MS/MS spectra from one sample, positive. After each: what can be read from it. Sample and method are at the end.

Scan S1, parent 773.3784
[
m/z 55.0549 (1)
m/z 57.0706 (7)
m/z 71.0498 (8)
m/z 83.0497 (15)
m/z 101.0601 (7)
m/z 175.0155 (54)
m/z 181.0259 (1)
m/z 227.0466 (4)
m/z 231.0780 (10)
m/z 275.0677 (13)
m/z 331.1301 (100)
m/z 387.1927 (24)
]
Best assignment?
By mass alone: 101.0601 C5H9O2+, 83.0497 C5H7O+, 71.0498 C4H7O+. No formula scored well. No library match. Eluted at 4.8 min.

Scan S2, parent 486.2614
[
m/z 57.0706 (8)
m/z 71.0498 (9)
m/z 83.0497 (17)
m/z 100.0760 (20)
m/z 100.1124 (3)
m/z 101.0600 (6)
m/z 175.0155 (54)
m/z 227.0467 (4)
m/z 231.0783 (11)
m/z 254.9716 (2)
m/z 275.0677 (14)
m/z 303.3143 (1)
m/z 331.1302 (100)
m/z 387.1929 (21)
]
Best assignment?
By mass alone: 101.0600 C5H9O2+, 100.0760 C5H10NO+, 83.0497 C5H7O+, 71.0498 C4H7O+. No formula scored well. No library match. Eluted at 4.8 min.

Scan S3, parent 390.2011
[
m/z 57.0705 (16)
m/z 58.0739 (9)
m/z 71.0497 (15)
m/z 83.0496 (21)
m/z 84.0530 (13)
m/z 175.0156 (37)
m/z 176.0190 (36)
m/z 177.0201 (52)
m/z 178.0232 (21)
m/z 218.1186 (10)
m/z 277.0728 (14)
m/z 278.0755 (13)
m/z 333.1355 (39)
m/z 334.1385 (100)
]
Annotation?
Mass differences fit C4H8 to 334.1385. By mass alone: 83.0496 C5H7O+, 71.0497 C4H7O+. No formula scored well. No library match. Eluted at 4.8 min.

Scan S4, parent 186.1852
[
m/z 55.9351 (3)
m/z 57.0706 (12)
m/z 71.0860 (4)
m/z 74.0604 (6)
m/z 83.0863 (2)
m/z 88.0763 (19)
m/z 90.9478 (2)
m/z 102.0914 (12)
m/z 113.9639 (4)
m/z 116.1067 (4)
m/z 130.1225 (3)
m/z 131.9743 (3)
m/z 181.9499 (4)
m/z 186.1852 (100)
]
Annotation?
Likely undecanamide, CCCCCCCCCCC(N)=O or a close isomer (C11H23NO, [M+H]+). Confidence 0.71. Eluted at 4.8 min.
Ranked candidates for C11H23NO [M+H]+: undecanamide, CCCCCCCCCCC(N)=O: 0.71 | none of these: 0.29
Assigned peaks: 57.0706 C4H9+ loss of C7H15NO | 71.0860 C5H11+ loss of C6H13NO | 74.0604 C3H8NO+ loss of C8H16 | 83.0863 C6H11+ loss of C5H13NO | 88.0763 C4H10NO+ loss of C7H14 | 102.0914 C5H12NO+ loss of C6H12 | 116.1067 C6H14NO+ loss of C5H10 | 130.1225 C7H16NO+ loss of C4H8 | 186.1852 precursor

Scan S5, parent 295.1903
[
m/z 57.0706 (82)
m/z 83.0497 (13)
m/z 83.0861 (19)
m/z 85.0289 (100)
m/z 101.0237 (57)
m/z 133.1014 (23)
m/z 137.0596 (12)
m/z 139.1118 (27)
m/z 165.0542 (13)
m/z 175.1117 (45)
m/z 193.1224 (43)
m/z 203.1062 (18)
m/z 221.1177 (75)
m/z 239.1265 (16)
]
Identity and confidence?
Ion C17H27O4+, likely [M+H]+ of C17H26O4; structure open. Confidence 0.87. Eluted at 4.8 min.
Assigned peaks: 57.0706 C4H9+ | 83.0497 C5H7O+ | 83.0861 C6H11+ | 85.0289 C4H5O2+ | 101.0237 C4H5O3+ loss of C13H22O | 133.1014 C10H13+ loss of C7H14O4 | 137.0596 C8H9O2+ loss of C9H18O2 | 139.1118 C9H15O+ loss of C8H12O3 | 165.0542 C9H9O3+ loss of C8H18O | 175.1117 C12H15O+ loss of C5H12O3 | 193.1224 C12H17O2+ loss of C5H10O2 | 221.1177 C13H17O3+ loss of C4H10O

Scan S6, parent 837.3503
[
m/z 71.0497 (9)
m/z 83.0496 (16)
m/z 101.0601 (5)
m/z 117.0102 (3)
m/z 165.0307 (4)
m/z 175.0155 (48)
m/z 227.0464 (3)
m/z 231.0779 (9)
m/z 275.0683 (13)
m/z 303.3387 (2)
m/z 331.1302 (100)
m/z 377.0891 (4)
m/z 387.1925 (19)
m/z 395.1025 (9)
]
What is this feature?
By mass alone: 101.0601 C5H9O2+, 83.0496 C5H7O+, 71.0497 C4H7O+. No formula scored well. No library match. Eluted at 4.9 min.

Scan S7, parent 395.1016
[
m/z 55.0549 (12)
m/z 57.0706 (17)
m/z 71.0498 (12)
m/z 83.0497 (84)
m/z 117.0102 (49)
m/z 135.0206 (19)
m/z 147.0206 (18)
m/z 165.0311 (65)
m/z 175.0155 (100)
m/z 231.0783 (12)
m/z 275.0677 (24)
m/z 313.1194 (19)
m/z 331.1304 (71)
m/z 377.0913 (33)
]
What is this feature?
Mass differences fit H2O to 377.0913. By mass alone: 83.0497 C5H7O+, 71.0498 C4H7O+. No formula scored well. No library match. Eluted at 4.9 min.

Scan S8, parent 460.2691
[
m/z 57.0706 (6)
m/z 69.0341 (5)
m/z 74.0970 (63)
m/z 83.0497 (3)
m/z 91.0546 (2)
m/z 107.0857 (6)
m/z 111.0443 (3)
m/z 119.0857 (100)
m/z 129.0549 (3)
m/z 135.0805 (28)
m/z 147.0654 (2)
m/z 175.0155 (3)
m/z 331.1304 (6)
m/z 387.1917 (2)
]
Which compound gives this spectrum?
Ranked ion formulas (unconfirmed): C26H38NO6+ (81% of fragment height). Under C26H38NO6+: peaks explained: 135.0805 C9H11O+, 119.0857 C9H11+, 107.0857 C8H11+, 74.0970 C4H12N+, 69.0341 C4H5O+, 57.0706 C4H9+. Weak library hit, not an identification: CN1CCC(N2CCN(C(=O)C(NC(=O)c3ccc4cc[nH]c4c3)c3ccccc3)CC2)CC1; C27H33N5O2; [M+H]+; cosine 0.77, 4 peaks. Eluted at 4.9 min.

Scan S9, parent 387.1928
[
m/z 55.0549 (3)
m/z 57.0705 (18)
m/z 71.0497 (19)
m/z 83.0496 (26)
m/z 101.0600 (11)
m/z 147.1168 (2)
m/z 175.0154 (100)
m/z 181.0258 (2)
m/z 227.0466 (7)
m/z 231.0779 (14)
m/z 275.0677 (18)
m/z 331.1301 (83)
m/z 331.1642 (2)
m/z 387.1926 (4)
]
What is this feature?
Ion formula probably C21H27N2O5+. Confidence 0.75. Eluted at 4.9 min.
Assigned peaks: 57.0705 C4H9+ | 71.0497 C4H7O+ | 83.0496 C5H7O+ | 101.0600 C5H9O2+ | 227.0466 C12H7N2O3+ loss of C9H20O2 | 231.0779 C12H11N2O3+ loss of C9H16O2 | 275.0677 C13H11N2O5+ loss of C8H16 | 331.1301 C17H19N2O5+ loss of C4H8 | 387.1926 precursor

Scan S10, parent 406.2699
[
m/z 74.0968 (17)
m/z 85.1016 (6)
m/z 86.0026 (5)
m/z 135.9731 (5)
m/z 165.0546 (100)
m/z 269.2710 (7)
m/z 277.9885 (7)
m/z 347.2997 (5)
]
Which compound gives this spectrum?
Ion formula probably C22H36N3O4+. Confidence 0.64. Eluted at 5.0 min.
Assigned peaks: 74.0968 C4H12N+ | 85.1016 C6H13+ | 165.0546 C9H9O3+

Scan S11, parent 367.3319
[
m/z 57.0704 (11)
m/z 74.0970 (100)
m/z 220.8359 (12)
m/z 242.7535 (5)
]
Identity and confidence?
Ion formula probably C22H43N2O2+. Confidence 0.77. Eluted at 5.0 min.
Assigned peaks: 57.0704 C4H9+ | 74.0970 C4H12N+

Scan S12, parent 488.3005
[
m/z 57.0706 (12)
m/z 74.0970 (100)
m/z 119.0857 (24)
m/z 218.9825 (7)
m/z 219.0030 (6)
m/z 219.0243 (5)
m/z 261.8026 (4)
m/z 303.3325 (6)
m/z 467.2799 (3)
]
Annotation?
By mass alone: 119.0857 C9H11+, 74.0970 C4H12N+. Ranked ion formulas (unconfirmed): C28H42NO6+ (47% of fragment height). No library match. Eluted at 5.1 min.

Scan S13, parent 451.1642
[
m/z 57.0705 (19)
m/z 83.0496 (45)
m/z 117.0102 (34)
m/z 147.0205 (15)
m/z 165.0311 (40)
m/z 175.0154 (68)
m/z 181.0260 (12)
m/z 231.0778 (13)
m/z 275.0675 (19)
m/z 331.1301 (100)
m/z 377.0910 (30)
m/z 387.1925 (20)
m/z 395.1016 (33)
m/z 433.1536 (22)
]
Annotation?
Ion formula probably C19H33O8P2+. Confidence 0.61. Eluted at 5.1 min.
Assigned peaks: 57.0705 C4H9+ | 83.0496 C5H7O+ | 147.0205 C5H8O3P+ | 165.0311 C5H10O4P+ | 175.0154 C6H8O4P+ | 181.0260 C5H10O5P+ | 231.0778 C10H16O4P+

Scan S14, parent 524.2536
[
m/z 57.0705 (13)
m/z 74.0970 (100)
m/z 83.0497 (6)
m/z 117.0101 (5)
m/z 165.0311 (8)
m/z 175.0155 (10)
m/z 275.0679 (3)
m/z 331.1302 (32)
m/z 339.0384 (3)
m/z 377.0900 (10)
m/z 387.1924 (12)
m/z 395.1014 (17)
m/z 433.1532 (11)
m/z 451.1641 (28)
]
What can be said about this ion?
By mass alone: 83.0497 C5H7O+, 74.0970 C4H12N+. No formula scored well. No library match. Eluted at 5.1 min.

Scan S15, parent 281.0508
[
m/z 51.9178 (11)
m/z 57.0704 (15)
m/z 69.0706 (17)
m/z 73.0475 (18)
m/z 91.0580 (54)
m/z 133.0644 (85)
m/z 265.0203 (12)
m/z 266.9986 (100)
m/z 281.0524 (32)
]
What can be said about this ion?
Likely siloxane background ion. Confidence 0.95. Eluted at 5.1 min.

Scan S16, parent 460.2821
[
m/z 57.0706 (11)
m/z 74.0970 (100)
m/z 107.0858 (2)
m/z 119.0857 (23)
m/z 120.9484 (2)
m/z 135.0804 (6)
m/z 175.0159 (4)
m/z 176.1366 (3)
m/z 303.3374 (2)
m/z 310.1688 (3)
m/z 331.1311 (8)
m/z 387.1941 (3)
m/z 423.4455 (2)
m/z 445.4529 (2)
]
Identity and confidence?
Ranked ion formulas (unconfirmed): C23H43NO6P+ (67% of fragment height). If right, neutral C23H42NO6P, [M+H]+. Under C23H43NO6P+: assigned ions: 331.1311 C15H24O6P+, 175.0159 C6H8O4P+, 135.0804 C9H11O+, 119.0857 C9H11+, 74.0970 C4H12N+, 57.0706 C4H9+. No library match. Eluted at 5.1 min.

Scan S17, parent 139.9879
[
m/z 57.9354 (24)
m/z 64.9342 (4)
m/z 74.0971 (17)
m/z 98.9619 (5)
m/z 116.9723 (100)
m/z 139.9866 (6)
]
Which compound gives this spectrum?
Likely inorganic or metal-containing ion. Confidence 0.80. Eluted at 5.2 min.

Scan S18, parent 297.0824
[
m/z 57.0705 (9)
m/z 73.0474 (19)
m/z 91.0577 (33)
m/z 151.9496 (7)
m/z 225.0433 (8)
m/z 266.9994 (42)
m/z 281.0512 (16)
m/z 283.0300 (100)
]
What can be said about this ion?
Likely iron adduct ion: FeC10H25O4S+. Confidence 0.68. Eluted at 5.2 min.

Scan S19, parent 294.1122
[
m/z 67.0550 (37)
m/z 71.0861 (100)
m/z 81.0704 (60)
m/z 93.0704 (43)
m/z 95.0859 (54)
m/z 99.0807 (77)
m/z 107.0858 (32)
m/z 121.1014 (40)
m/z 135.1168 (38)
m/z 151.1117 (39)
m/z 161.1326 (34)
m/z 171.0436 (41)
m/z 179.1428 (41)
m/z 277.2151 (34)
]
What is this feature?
Ranked ion formulas (unconfirmed): C18H16NO3+ (64% of fragment height). If right, neutral C18H15NO3, [M+H]+. Under C18H16NO3+: main product ions: 171.0436 C11H7O2+, 107.0858 C8H11+, 93.0704 C7H9+, 81.0704 C6H9+, 67.0550 C5H7+. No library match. Eluted at 5.2 min.

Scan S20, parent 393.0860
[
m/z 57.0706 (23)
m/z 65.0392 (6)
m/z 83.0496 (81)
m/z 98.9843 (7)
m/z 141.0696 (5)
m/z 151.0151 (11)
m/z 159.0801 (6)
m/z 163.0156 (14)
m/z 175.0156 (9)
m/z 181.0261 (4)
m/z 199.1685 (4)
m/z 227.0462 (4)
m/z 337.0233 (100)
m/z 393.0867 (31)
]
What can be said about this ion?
Mass differences fit C4H8 to 337.0233. By mass alone: 83.0496 C5H7O+, 65.0392 C5H5+. No formula scored well. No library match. Eluted at 5.2 min.

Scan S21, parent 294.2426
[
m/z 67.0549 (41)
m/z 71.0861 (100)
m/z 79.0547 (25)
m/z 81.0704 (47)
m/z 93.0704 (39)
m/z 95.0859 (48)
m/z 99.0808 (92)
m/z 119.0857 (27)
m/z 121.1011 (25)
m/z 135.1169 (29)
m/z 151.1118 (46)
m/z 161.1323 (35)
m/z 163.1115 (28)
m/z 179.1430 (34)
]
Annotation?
A weak lead: FA 18:3;O amide, C18H31NO2, [M+H]+. Confidence 0.51. Eluted at 5.2 min.
Assigned peaks: 67.0549 C5H7+ | 71.0861 C5H11+ | 79.0547 C6H7+ | 81.0704 C6H9+ | 93.0704 C7H9+ | 95.0859 C7H11+ loss of C11H21NO2 | 99.0808 C6H11O+ loss of C12H21NO | 119.0857 C9H11+ loss of C9H21NO2 | 121.1011 C9H13+ loss of C9H19NO2 | 135.1169 C10H15+ loss of C8H17NO2 | 151.1118 C10H15O+ loss of C8H17NO | 161.1323 C12H17+ loss of C6H15NO2 | 163.1115 C11H15O+ loss of C7H17NO | 179.1430 C12H19O+ loss of C6H13NO

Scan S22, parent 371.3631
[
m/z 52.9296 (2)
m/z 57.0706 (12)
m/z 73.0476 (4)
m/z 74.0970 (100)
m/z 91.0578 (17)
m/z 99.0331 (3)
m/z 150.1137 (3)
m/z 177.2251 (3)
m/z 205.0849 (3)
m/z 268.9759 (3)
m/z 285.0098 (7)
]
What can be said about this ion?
Ion formula probably C22H47N2O2+. Confidence 0.78. Eluted at 5.3 min.
Assigned peaks: 57.0706 C4H9+ | 74.0970 C4H12N+

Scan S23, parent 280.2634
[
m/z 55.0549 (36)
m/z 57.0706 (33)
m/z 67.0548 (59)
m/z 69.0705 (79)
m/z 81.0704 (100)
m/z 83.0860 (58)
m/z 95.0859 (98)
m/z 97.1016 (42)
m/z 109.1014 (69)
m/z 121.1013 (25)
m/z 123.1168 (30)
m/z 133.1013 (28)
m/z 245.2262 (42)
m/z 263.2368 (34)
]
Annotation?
A weak lead: FA 18:2 amide, C18H33NO, [M+H]+. Confidence 0.66. Eluted at 5.3 min.
Assigned peaks: 55.0549 C4H7+ | 57.0706 C4H9+ | 67.0548 C5H7+ | 69.0705 C5H9+ | 81.0704 C6H9+ loss of C12H25NO | 83.0860 C6H11+ loss of C12H23NO | 95.0859 C7H11+ loss of C11H23NO | 97.1016 C7H13+ loss of C11H21NO | 109.1014 C8H13+ loss of C10H21NO | 121.1013 C9H13+ loss of C9H21NO | 123.1168 C9H15+ loss of C9H19NO | 133.1013 C10H13+ loss of C8H21NO | 245.2262 C18H29+ loss of H2O + NH3 | 263.2368 C18H31O+ loss of NH3

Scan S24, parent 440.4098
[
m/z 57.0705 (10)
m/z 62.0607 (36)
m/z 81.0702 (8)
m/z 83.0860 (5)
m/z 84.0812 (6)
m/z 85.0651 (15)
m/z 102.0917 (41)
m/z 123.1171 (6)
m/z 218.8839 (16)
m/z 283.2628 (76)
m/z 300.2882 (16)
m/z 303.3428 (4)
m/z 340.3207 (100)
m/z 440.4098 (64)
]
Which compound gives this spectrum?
Ion C27H54NO3+, likely [M+H]+ of C27H53NO3; structure open. Eluted at 5.3 min.

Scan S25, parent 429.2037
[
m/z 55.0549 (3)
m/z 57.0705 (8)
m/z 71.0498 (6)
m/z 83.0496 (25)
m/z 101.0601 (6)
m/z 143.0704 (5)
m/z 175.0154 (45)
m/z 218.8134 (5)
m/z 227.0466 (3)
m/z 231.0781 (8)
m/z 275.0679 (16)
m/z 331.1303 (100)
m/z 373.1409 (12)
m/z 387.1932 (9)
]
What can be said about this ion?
By mass alone: 143.0704 C7H11O3+, 101.0601 C5H9O2+, 83.0496 C5H7O+. No formula scored well. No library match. Eluted at 5.3 min.

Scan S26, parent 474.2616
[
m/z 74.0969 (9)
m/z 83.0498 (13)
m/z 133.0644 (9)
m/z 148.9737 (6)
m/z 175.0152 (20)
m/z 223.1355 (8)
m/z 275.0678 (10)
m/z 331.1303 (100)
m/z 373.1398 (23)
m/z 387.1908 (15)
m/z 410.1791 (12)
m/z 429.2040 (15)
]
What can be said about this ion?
Mass differences fit C2H7N to 429.2040. By mass alone: 83.0498 C5H7O+, 74.0969 C4H12N+. No formula scored well. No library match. Eluted at 5.3 min.

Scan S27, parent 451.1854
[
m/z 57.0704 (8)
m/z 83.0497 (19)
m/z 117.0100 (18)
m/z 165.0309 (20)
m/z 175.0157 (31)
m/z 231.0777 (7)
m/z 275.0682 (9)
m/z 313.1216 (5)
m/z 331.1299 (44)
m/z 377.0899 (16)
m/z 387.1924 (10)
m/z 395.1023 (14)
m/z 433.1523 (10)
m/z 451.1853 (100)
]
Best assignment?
By mass alone: 83.0497 C5H7O+, 57.0704 C4H9+. No formula scored well. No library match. Eluted at 5.3 min.

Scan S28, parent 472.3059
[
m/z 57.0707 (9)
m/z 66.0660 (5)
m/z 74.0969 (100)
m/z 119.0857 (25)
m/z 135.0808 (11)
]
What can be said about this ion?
Ranked ion formulas (unconfirmed): C28H42NO5+ (78% of fragment height). Under C28H42NO5+: peaks explained: 135.0808 C9H11O+, 119.0857 C9H11+, 74.0969 C4H12N+, 57.0707 C4H9+. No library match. Eluted at 5.3 min.

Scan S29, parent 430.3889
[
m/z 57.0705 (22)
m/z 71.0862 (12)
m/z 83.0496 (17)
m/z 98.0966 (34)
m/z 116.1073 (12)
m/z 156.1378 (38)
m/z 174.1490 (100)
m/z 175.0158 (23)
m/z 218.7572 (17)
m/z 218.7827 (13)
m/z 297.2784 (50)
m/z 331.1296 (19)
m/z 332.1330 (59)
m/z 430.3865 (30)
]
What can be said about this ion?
Ion formula probably C25H52NO4+. Confidence 0.75. Eluted at 5.3 min.
Assigned peaks: 57.0705 C4H9+ | 71.0862 C5H11+ | 83.0496 C5H7O+ | 98.0966 C6H12N+ | 116.1073 C6H14NO+ | 156.1378 C9H18NO+ | 174.1490 C9H20NO2+ | 430.3865 precursor

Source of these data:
Source: Escherichia coli
MS platform: Q Exactive HF
Material: cell extract
Strain: BW25113
Extract: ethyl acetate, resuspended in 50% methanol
Treatment: incubated with E. coli CutA
Genotype: wild type
Title: V28 4 Cell Extracts of Synechococcus delta cutA and E. coli BW25113 WT after incubation with E. coli CutA
